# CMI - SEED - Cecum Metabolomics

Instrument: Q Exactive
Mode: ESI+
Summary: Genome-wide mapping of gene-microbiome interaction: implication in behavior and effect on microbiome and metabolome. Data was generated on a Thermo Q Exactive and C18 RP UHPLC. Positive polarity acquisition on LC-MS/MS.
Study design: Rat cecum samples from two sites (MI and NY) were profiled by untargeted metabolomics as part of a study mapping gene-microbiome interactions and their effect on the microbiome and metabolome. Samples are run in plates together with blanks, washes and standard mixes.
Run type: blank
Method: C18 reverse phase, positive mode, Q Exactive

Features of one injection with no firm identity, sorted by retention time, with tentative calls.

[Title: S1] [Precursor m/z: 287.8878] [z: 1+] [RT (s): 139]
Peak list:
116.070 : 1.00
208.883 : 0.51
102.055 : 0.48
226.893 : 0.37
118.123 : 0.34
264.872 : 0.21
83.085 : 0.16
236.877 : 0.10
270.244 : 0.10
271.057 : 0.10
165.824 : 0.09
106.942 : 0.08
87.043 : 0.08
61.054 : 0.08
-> Reads as inorganic or metal-containing ion. This scan alone may not settle the call.

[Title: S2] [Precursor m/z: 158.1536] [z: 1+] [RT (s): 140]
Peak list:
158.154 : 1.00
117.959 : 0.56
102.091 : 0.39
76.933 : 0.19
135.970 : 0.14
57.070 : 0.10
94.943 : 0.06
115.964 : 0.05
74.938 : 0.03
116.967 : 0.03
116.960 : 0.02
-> Ion formula probably C9H20NO+.

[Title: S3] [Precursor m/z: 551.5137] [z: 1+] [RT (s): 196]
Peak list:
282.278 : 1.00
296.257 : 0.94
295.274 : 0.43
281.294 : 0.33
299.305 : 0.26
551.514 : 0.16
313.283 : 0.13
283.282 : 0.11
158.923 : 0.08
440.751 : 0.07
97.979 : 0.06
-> Ion formula probably C34H67N2O3+.
Annotated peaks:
- m/z 551.514 C34H67N2O3+ (precursor)
- m/z 299.305 C18H39N2O+
- m/z 295.274 C18H35N2O+
- m/z 282.278 C18H36NO+
- m/z 281.294 C18H37N2+
